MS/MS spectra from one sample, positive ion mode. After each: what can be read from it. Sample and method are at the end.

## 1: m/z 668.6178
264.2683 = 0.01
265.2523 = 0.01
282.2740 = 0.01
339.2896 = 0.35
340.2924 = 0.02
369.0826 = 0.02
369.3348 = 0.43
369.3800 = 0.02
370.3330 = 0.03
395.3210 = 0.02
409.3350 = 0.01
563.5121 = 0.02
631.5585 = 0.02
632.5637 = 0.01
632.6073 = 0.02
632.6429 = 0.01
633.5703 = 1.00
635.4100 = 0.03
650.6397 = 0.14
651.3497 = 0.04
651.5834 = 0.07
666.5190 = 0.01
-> Composition C41H82NO5+; not identified further. RT = 519 s

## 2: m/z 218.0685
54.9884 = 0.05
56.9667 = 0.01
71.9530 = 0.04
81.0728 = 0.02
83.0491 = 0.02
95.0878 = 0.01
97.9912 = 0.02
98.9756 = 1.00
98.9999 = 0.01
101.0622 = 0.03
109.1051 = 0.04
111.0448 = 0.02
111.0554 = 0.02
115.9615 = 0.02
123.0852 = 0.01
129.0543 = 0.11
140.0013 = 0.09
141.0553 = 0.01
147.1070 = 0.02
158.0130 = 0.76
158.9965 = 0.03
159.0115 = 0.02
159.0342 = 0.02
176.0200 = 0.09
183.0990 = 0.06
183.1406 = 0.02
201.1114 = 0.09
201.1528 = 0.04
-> Reads as calcium adduct ion (CaC7H16NO4+). (p = 0.62). RT = 529 s

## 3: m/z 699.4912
135.1184 = 0.01
147.1177 = 0.02 C11H15+
161.1310 = 0.02
204.1792 = 0.01
215.1788 = 0.01
229.1935 = 0.01
273.2562 = 0.02
287.2675 = 0.01
295.1016 = 0.01
296.2332 = 0.01
368.3420 = 0.02
369.1218 = 0.02
369.3505 = 0.35
370.1161 = 0.01
370.3546 = 0.54
371.3565 = 0.02
447.2384 = 0.01
492.4695 = 0.02
542.4637 = 0.01
579.5317 = 0.24 C35H72NaO4+
601.5148 = 0.31 C37H70NaO4+ (H3PO4 lost)
646.5484 = 0.02
646.5793 = 0.02
664.5652 = 0.08
681.6556 = 0.01
682.2219 = 0.01
682.5731 = 0.02
699.4908 = 1.00 C37H73NaO8P+ (precursor)
-> Ion formula probably C37H73NaO8P+. Likely class: Glycerophospholipids. (p = 0.83). RT = 525 s

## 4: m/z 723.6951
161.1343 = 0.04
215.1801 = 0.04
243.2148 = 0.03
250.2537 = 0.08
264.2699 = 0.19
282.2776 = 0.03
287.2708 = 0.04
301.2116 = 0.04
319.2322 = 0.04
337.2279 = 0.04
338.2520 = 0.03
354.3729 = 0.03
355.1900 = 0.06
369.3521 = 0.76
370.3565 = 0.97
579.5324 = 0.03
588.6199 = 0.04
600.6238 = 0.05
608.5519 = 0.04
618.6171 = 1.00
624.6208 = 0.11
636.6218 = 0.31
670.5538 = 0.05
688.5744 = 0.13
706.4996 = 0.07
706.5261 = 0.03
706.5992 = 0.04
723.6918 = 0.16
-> Ion formula probably C50H91O2+. RT = 527 s

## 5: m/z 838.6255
184.0729 = 0.03
217.0159 = 0.07
644.5895 = 1.00
654.6205 = 0.03
655.6173 = 0.11 C41H84O3P+
658.6637 = 0.01
697.6532 = 0.01
761.5059 = 0.02
773.5290 = 0.01
778.4570 = 0.01
779.6053 = 0.21
780.5509 = 0.02
791.5334 = 0.01
-> Likely the lipid PC 38:1 (C46H90NO8P, [M+Na]+). This ion alone may not settle the call. (p = 0.88). RT = 515 s

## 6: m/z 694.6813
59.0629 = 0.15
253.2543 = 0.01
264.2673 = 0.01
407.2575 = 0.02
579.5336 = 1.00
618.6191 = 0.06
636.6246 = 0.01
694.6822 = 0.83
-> Likely inorganic or metal-containing ion. (p = 0.80). RT = 526 s

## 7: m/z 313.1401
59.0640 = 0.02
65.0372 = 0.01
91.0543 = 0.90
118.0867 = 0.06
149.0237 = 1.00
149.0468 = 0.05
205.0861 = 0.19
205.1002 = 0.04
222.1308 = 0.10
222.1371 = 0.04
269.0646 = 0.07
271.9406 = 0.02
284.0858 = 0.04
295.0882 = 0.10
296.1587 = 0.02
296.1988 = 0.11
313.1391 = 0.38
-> Low-mass fragments fit 118.0867 C5H12NO2+, 91.0543 C7H7+. Commonly read as 91.0543 (benzyl or tropylium), though other structures fit. Formula candidates: C17H22NaO4+ (55% of fragment height). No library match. RT = 526 s

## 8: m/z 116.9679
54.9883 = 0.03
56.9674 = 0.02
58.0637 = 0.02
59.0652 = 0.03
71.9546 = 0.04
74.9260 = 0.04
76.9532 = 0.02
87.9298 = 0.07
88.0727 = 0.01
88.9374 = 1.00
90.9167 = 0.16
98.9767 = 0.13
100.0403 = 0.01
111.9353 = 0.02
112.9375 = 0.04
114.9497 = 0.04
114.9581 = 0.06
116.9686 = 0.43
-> Likely inorganic or metal-containing ion. (p = 0.80). RT = 521 s

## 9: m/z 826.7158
184.0674 = 0.03
195.0356 = 0.29
250.2530 = 0.04
264.2697 = 0.22 C18H34N+
278.2916 = 0.02
282.2803 = 0.03
467.3799 = 0.02
493.3888 = 0.06
495.4490 = 0.02
597.4590 = 0.03
621.5375 = 0.02
623.5046 = 0.04
626.5261 = 0.02
628.6379 = 0.09 C43H82NO+
630.6342 = 0.02
646.6390 = 0.32 C47H82+•
646.6670 = 0.13
664.6448 = 0.11
664.6879 = 0.03
766.5969 = 0.06
766.6349 = 0.05
767.5800 = 0.07
767.6421 = 0.03
791.6891 = 0.04
791.7129 = 0.03
808.7012 = 1.00 C49H94NO7+ (H2O lost)
809.6545 = 0.03
824.0344 = 0.03
-> C49H96NO8+; most likely C49H95NO8 as [M+H]+. No structure assigned. This scan alone may not settle the call. (p = 0.81). RT = 520 s

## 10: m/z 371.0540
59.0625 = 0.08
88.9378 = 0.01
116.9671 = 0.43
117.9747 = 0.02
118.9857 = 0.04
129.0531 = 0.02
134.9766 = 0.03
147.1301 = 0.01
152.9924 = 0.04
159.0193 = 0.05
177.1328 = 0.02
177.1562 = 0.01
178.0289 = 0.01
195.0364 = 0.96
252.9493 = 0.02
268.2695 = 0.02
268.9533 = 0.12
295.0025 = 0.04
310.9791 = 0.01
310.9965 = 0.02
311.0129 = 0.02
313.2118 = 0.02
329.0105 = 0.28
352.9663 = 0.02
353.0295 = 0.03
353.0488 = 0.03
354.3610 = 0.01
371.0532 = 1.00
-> Likely metal adduct ion. (p = 0.78). RT = 526 s

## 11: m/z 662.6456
266.2838 = 0.04
278.2843 = 0.46 C19H36N+
296.2947 = 0.07 C19H38NO+
614.6212 = 0.02
626.6196 = 0.12
644.6321 = 1.00 C43H82NO2+ (H2O lost)
662.6388 = 0.24 C43H84NO3+ (precursor)
-> Tentatively the lipid Cer 43:2;O2 (C43H83NO3, [M+H]+). (p = 0.59). RT = 519 s

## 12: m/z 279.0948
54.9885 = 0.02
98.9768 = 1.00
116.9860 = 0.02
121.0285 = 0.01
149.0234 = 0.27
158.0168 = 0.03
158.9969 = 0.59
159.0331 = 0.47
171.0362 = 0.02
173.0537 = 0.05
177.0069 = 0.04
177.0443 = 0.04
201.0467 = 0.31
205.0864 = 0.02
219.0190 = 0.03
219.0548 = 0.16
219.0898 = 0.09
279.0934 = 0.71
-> Composition C18H16OP+; not identified further. Some main peaks are unassigned, so the spectrum may be mixed. RT = 518 s

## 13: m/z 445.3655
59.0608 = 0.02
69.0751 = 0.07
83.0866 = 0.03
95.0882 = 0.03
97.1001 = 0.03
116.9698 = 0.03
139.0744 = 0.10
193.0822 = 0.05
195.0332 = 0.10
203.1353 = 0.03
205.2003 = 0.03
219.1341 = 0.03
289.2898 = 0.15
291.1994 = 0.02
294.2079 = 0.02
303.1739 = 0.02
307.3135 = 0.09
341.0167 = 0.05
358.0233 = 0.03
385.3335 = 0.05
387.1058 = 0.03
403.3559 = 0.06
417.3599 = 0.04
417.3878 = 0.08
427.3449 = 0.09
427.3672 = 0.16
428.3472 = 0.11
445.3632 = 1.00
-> Losses from the precursor: C2H2O to 403.3559. Low-mass fragments fit 83.0866 C6H11+, 59.0608 C2H7N2+. Formula: undetermined. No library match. RT = 516 s

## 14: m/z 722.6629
59.0631 = 0.02
100.1127 = 0.04
147.1158 = 0.03
161.1313 = 0.03
175.1494 = 0.02
236.2380 = 0.05 C16H30N+
237.2391 = 0.02
243.2114 = 0.02
257.2254 = 0.02
264.2701 = 0.02
265.2741 = 0.02
283.2105 = 0.02
287.2654 = 0.02
301.2175 = 0.04
319.2257 = 0.07 C20H31O3+
367.3378 = 0.02
369.3499 = 1.00 C27H45+
528.4680 = 0.03
587.5865 = 0.04
604.5055 = 0.02
604.5992 = 0.06
605.6011 = 0.34 C44H77+
607.5606 = 0.04
622.6173 = 0.03
623.6183 = 0.09
687.5648 = 0.12
704.5916 = 0.02
722.6699 = 0.07 C45H88NO5+ (precursor)
-> Ion formula probably C45H88NO5+. (p = 0.57). RT = 515 s

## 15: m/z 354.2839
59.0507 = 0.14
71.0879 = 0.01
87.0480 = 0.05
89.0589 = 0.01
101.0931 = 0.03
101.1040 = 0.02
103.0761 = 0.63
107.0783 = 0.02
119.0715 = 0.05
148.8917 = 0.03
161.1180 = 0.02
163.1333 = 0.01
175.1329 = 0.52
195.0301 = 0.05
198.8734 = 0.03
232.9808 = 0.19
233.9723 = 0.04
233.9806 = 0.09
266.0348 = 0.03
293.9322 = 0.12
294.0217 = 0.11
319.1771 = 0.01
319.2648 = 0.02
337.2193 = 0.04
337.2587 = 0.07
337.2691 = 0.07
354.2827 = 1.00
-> Losses from the precursor: NH3 to 337.2587. Low-mass fragments fit 103.0761 C5H11O2+. Formula: undetermined. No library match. RT = 529 s

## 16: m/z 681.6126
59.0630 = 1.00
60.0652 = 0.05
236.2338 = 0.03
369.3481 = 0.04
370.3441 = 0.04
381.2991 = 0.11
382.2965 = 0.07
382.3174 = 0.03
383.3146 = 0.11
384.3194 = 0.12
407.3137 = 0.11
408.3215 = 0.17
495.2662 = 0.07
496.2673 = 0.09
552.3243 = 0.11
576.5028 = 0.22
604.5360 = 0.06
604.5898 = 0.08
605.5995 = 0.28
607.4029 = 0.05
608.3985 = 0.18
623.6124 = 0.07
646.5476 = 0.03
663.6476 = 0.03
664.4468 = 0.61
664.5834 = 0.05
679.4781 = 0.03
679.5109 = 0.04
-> Ion formula probably C41H81N2O5+. This ion alone may not settle the call. RT = 514 s

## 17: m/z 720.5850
147.1167 = 0.03
149.1319 = 0.03
161.1266 = 0.03
175.1482 = 0.03
184.0743 = 0.07 C10H11NNaO+
187.1541 = 0.03
193.1912 = 0.03
229.1934 = 0.05
243.2112 = 0.03
287.2790 = 0.04
317.2065 = 0.04
369.3499 = 1.00
370.3496 = 0.04 C26H44N+
404.3265 = 0.13
418.3315 = 0.03
422.3260 = 0.04
432.3449 = 0.19 C25H47NNaO3+
464.3414 = 0.04
492.3847 = 0.02
564.4374 = 0.05 C35H59NNaO3+
579.5297 = 0.67 C35H72NaO4+
579.5870 = 0.04
605.5457 = 0.07 C37H74NaO4+
605.5602 = 0.03
632.4719 = 0.07
685.5393 = 0.09
685.5798 = 0.05
718.3127 = 0.04
-> Ion formula probably C45H79NNaO4+. This ion alone may not settle the call. (p = 0.87). RT = 514 s

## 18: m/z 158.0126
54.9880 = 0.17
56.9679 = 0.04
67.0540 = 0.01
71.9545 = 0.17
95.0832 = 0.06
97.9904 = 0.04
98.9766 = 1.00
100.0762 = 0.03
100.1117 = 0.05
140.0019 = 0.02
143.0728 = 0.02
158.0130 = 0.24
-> Likely inorganic or metal-containing ion. (p = 0.80). RT = 513 s

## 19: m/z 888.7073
59.0630 = 0.08
100.1117 = 0.03
184.0764 = 0.05 C12H10NO+
195.0354 = 0.26
243.2227 = 0.02
253.0878 = 1.00 C16H13O3+
430.3740 = 0.04
497.3461 = 0.03
573.4973 = 0.03
577.5078 = 0.08
589.4797 = 0.07 C37H65O5+
591.4977 = 0.08 C37H67O5+
597.4673 = 0.04 C42H61O2+
599.5043 = 0.05 C39H67O4+
615.5275 = 0.04
694.6671 = 0.18 C48H86O2+•
694.7001 = 0.12 C49H90O+•
803.5297 = 0.08
830.6519 = 0.09
830.6863 = 0.06
830.7240 = 0.09
836.0286 = 0.03
844.5741 = 0.04
852.6186 = 0.04
853.6846 = 0.07
853.7043 = 0.09
853.7405 = 0.10
871.7363 = 0.12
-> Ion formula probably C57H94NO6+. (p = 0.54). RT = 528 s

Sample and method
Sample origin: Homo sapiens
This injection: clinical group: bipolar disorder (type I); material: fasted plasma; method: positive mode QTOF
Data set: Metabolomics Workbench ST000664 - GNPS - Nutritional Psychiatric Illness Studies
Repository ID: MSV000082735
